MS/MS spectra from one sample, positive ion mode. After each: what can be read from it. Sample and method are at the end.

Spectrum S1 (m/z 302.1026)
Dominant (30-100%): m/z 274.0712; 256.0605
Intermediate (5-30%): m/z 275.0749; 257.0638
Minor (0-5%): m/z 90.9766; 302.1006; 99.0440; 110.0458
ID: Tentative composition C16H16NO5+. Estimated probability 0.82. tR 3.9 min.
Fragment ions: 256.0605: C14H10NO4+ loss of C2H6O | 274.0712: C14H12NO5+ loss of C2H4 | 302.1006: C16H16NO5+ precursor
Structure candidates for C16H15NO5 [M+H]+, most likely first: CCOC(=O)c1cn2c(cc1=O)-c1cc(O)c(O)cc1CC2: 0.07 | CCOC(=O)c1cn2c3c(cc(OC)cc3c1=O)C(=O)CC2: 0.07 | other: 0.86

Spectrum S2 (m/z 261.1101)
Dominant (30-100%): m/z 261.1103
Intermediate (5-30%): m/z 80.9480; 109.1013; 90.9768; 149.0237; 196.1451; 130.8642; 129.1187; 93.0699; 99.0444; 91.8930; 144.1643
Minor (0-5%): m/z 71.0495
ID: The ion is C13H18NaO4+. This ion alone may not settle the call. tR 3.7 min.

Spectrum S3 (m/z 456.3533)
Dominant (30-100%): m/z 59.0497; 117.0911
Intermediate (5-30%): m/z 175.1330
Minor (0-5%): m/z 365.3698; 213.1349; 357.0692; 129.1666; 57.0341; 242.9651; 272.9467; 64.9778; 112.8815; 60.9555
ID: Likely formula C22H46O8 ([M+NH4]+, ion C22H50NO8+). Class: Organooxygen compounds. Estimated probability 0.86. tR 4.0 min.
Fragment ions: 57.0341: C3H5O+ | 59.0497: C3H7O+ | 117.0911: C6H13O2+ | 175.1330: C9H19O3+

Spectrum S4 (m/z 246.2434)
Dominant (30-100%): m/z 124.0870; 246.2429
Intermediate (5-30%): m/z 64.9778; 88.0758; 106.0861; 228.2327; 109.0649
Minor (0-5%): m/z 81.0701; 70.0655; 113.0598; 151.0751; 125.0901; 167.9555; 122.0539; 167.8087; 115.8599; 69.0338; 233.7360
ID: The ion is C14H32NO2+. tR 3.8 min.

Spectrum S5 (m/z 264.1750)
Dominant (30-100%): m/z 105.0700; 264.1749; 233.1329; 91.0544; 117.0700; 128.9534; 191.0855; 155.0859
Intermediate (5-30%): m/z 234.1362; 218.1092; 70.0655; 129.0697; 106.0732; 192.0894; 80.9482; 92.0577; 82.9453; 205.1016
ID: [M+H]+ of C19H21N, probably Nortriptyline, CNCCC=C1c2ccccc2CCc2ccccc21. Class: Dibenzocycloheptenes. Estimated probability 0.73. tR 3.6 min.
Fragment ions: 70.0655: C4H8N+ | 91.0544: C7H7+ benzyl/tropylium | 105.0700: C8H9+ | 117.0700: C9H9+ | 129.0697: C10H9+ | 155.0859: C12H11+ | 191.0855: C15H11+ loss of C4H11N | 205.1016: C16H13+ from *C=C1c2ccccc2CCc2ccccc21 | 218.1092: C17H14+• | 233.1329: C18H17+ loss of CH5N | 264.1749: C19H22N+ precursor
Structure candidates for C19H21N [M+H]+, most likely first: Nortriptyline, CNCCC=C1c2ccccc2CCc2ccccc21: 0.73 | other: 0.27

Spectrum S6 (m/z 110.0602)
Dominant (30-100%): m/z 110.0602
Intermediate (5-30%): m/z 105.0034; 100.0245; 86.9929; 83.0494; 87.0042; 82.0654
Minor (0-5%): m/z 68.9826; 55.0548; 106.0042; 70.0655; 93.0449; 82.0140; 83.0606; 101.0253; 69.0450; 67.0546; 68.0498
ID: Tentative composition C6H8NO+. This scan alone may not settle the call. tR 3.6 min.

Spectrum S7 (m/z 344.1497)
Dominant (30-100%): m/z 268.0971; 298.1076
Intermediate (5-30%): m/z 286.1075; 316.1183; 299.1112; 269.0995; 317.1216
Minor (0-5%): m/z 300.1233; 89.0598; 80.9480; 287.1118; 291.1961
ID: Likely formula C19H21NO5 ([M+H]+, ion C19H22NO5+). Estimated probability 0.87. tR 4.1 min.
Fragment ions: 268.0971: C16H14NO3+ loss of C3H8O2 | 286.1075: C16H16NO4+ loss of C3H6O | 298.1076: C17H16NO4+ loss of C2H6O | 300.1233: C17H18NO4+ loss of C2H4O | 316.1183: C17H18NO5+ loss of C2H4

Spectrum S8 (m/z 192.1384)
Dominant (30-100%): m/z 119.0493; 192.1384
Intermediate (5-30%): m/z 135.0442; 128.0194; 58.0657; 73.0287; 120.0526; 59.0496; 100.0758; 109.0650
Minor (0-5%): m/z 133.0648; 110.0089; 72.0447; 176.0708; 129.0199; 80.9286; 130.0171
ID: [M+H]+ of C12H17NO, probably DEET, CCN(CC)C(=O)c1cccc(C)c1. Class: Benzene and substituted derivatives. Estimated probability 0.88. tR 3.8 min.
Fragment ions: 58.0657: C3H8N+ | 59.0496: C3H7O+ | 100.0758: C5H10NO+ from *C(=O)N(CC)CC | 109.0650: C7H9O+ loss of C5H9N | 119.0493: C8H7O+ from *C(=O)c1cccc(C)c1 | 133.0648: C9H9O+ loss of C3H9N | 192.1384: C12H18NO+ precursor
Structure candidates for C12H17NO [M+H]+, most likely first: DEET, CCN(CC)C(=O)c1cccc(C)c1: 0.88 | N,N-diethyl-4-methylbenzamide, CCN(CC)C(=O)c1ccc(C)cc1: 0.03 | other: 0.09

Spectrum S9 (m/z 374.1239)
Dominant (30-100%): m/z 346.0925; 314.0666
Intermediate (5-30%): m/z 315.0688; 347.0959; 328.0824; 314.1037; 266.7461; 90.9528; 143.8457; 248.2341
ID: Tentative composition C19H20NO7+. Estimated probability 0.82. tR 3.5 min.
Fragment ions: 314.0666: C16H12NO6+ loss of C3H8O | 328.0824: C17H14NO6+ loss of C2H6O | 346.0925: C17H16NO7+ loss of C2H4

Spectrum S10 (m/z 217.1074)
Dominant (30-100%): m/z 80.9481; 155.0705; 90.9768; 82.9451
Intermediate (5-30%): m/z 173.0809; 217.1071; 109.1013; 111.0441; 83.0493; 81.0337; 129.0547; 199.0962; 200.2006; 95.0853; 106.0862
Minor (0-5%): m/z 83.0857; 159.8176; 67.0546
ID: Tentative composition C10H17O5+. The call may need more than this one scan. Much of the strong signal is not assigned to this ion. tR 3.8 min.

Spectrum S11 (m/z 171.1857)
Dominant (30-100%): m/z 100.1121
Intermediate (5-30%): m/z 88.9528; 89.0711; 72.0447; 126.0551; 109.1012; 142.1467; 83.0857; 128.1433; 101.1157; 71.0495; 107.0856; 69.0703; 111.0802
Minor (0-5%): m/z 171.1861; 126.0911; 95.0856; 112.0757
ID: Likely formula C10H22N2 ([M+H]+, ion C10H23N2+). This scan alone may not settle the call. Estimated probability 0.84. tR 3.8 min.
Fragment ions: 69.0703: C5H9+ | 83.0857: C6H11+ loss of C4H12N2 | 100.1121: C6H14N+ loss of C4H9N | 128.1433: C8H18N+ loss of C2H5N | 171.1861: C10H23N2+ precursor

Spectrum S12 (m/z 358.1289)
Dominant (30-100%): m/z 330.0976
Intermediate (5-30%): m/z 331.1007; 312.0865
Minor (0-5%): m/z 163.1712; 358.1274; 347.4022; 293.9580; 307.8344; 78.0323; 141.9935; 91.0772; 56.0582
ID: Neutral losses: C2H4 to 330.0976, C2H6O to 312.0865. Candidate ion formulas, none certain: C19H20NO6+, score 0.82. If right, neutral C19H19NO6, [M+H]+. If C19H20NO6+: fragment formulas: 330.0976 C17H16NO6+, 312.0865 C17H14NO5+. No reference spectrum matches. tR 3.8 min.

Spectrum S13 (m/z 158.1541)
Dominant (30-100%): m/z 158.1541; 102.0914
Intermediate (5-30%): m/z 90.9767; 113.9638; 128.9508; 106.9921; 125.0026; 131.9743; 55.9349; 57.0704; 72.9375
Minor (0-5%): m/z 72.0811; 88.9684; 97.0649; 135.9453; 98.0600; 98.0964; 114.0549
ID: Likely formula C9H19NO ([M+H]+, ion C9H20NO+). tR 4.1 min.

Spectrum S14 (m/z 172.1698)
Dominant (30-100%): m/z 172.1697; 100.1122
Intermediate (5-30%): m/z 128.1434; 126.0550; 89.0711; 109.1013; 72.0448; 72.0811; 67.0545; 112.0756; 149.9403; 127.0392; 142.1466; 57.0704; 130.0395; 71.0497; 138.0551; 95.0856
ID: Likely formula C10H21NO ([M+H]+, ion C10H22NO+). Estimated probability 0.81. tR 3.9 min.
Fragment ions: 57.0704: C4H9+ | 67.0545: C5H7+ | 71.0497: C4H7O+ | 72.0448: C3H6NO+ | 72.0811: C4H10N+ | 95.0856: C7H11+ loss of C3H11NO | 100.1122: C6H14N+ loss of C4H8O | 109.1013: C8H13+ loss of C2H9NO | 128.1434: C8H18N+ loss of C2H4O | 172.1697: C10H22NO+ precursor

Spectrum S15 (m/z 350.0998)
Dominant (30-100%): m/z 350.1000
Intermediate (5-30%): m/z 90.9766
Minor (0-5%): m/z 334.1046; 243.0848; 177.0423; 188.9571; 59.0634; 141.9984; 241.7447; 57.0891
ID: The ion is C18H17NNaO5+. This ion alone may not settle the call. tR 3.7 min.

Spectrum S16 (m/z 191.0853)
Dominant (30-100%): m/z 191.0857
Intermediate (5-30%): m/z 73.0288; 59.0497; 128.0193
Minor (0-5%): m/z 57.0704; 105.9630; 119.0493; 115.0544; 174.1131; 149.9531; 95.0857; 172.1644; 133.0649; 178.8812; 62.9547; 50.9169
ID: The ion is C15H11+. May be an in-source fragment. tR 3.6 min.

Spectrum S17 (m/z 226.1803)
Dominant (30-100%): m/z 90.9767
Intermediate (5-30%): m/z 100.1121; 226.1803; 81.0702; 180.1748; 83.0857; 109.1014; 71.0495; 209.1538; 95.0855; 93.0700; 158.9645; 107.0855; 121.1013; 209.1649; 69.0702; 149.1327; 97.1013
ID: Tentative composition C13H24NO2+. Estimated probability 0.88. tR 3.7 min.
Fragment ions: 69.0702: C5H9+ | 71.0495: C4H7O+ | 81.0702: C6H9+ | 83.0857: C6H11+ | 93.0700: C7H9+ | 95.0855: C7H11+ | 97.1013: C7H13+ | 100.1121: C6H14N+ | 107.0855: C8H11+ | 109.1014: C8H13+ | 121.1013: C9H13+ | 149.1327: C11H17+ loss of C2H7NO2 | 180.1748: C12H22N+ loss of CH2O2 | 209.1538: C13H21O2+ loss of NH3 | 226.1803: C13H24NO2+ precursor

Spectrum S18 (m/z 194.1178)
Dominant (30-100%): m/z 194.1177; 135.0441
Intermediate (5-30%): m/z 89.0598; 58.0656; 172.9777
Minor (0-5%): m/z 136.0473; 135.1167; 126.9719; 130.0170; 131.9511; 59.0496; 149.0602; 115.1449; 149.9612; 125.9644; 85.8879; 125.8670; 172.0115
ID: Tentative composition C11H16NO2+. Estimated probability 0.66. tR 3.8 min.
Fragment ions: 58.0656: C3H8N+ | 59.0496: C3H7O+ | 135.0441: C8H7O2+ loss of C3H9N | 135.1167: C10H15+ loss of CHNO2 | 149.0602: C9H9O2+ loss of C2H7N | 194.1177: C11H16NO2+ precursor
Structure candidates for C11H16NO2 [M]+, most likely first: (3-carboxyphenyl)methyl-trimethylazanium, C[N+](C)(C)Cc1cccc(C(=O)O)c1: 0.42 | (4-carboxyphenyl)methyl-trimethylazanium, C[N+](C)(C)Cc1ccc(C(=O)O)cc1: 0.05 | other: 0.53

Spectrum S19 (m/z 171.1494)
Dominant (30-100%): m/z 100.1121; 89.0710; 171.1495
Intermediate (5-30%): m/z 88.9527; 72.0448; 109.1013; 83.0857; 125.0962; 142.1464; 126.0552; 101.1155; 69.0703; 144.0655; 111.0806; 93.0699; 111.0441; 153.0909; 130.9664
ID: Likely formula C9H18N2O ([M+H]+, ion C9H19N2O+). Estimated probability 0.85. tR 3.8 min.
Fragment ions: 69.0703: C5H9+ | 72.0448: C3H6NO+ loss of C6H13N | 83.0857: C6H11+ loss of C3H8N2O | 89.0710: C3H9N2O+ loss of C6H10 | 93.0699: C7H9+ loss of C2H10N2O | 100.1121: C6H14N+ loss of C3H5NO | 109.1013: C8H13+ loss of CH6N2O | 111.0806: C7H11O+ loss of C2H8N2 | 125.0962: C8H13O+ loss of CH6N2 | 171.1495: C9H19N2O+ precursor
Structure candidates for C9H18N2O [M+H]+, most likely first: 3-amino-N-cyclohexylpropanamide, NCCC(=O)NC1CCCCC1: 0.04 | 1-Cyclohexyl-3-ethylurea, CCNC(=O)NC1CCCCC1: 0.04 | 2-amino-N-cyclohexylpropanamide, CC(N)C(=O)NC1CCCCC1: 0.03 | other: 0.89

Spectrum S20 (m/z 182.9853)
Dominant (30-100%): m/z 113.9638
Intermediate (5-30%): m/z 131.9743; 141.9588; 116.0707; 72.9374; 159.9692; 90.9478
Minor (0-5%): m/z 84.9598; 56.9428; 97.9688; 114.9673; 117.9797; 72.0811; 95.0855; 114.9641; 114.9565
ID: Likely inorganic or metal-containing ion. Estimated probability 0.80. tR 4.0 min.

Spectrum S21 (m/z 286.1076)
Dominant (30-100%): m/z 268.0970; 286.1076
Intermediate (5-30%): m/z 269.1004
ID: [M+H]+ of C16H15NO4, probably Coumarin 343, O=C(O)c1cc2cc3c4c(c2oc1=O)CCCN4CCC3. Class: Coumarins and derivatives. Estimated probability 0.82. tR 4.1 min.
Fragment ions: 268.0970: C16H14NO3+ loss of H2O | 286.1076: C16H16NO4+ precursor
Structure candidates for C16H15NO4 [M+H]+, most likely first: Coumarin 343, O=C(O)c1cc2cc3c4c(c2oc1=O)CCCN4CCC3: 0.82 | other: 0.18

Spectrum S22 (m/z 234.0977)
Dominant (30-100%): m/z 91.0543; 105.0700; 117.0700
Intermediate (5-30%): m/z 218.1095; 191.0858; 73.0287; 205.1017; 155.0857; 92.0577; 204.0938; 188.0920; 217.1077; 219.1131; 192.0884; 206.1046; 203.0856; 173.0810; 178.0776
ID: The ion is C9H16NO6+. This scan alone may not settle the call. Estimated probability 0.95. tR 3.6 min.
Fragment ions: 73.0287: C3H5O2+ | 91.0543: C7H7+ | 105.0700: C8H9+ | 173.0810: C8H13O4+ loss of CH3NO2 | 188.0920: C8H14NO4+ loss of CH2O2

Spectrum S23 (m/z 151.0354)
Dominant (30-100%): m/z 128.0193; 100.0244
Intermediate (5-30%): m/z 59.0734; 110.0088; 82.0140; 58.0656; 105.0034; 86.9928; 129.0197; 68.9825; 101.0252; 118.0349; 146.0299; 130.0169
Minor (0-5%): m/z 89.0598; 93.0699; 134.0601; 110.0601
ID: Probably not a sample metabolite as such: magnesium adduct ion, MgC5H7N2O2+. This scan alone may not settle the call. Estimated probability 0.77. tR 3.9 min.

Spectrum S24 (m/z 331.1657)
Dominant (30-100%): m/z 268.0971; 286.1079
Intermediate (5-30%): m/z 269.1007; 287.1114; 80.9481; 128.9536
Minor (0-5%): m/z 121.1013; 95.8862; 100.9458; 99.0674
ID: [M+NH4]+ of C18H19NO4, probably Coumarin 314, CCOC(=O)c1cc2cc3c4c(c2oc1=O)CCCN4CCC3. Class: Coumarins and derivatives. Estimated probability 0.87. tR 4.1 min.
Fragment ions: 121.1013: C9H13+ | 268.0971: C16H14NO3+ from *C(=O)c1cc2cc3c4c(c2oc1=O)CCCN4CCC3 | 286.1079: C16H16NO4+ loss of C2H7N
Structure candidates for C18H19NO4 [M+NH4]+, most likely first: Coumarin 314, CCOC(=O)c1cc2cc3c4c(c2oc1=O)CCCN4CCC3: 0.87 | other: 0.13

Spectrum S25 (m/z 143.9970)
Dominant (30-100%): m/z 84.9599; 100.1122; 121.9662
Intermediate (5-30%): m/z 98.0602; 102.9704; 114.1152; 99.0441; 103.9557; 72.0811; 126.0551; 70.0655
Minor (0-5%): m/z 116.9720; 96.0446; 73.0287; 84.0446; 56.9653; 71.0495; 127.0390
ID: Likely inorganic or metal-containing ion. This scan alone may not settle the call. Estimated probability 0.78. tR 3.8 min.

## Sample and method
MS platform: Q Exactive
Study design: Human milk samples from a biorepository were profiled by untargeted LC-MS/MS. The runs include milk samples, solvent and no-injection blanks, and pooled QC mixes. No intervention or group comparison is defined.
Run type: pooled QC
Method: pooled QC mix
Accession: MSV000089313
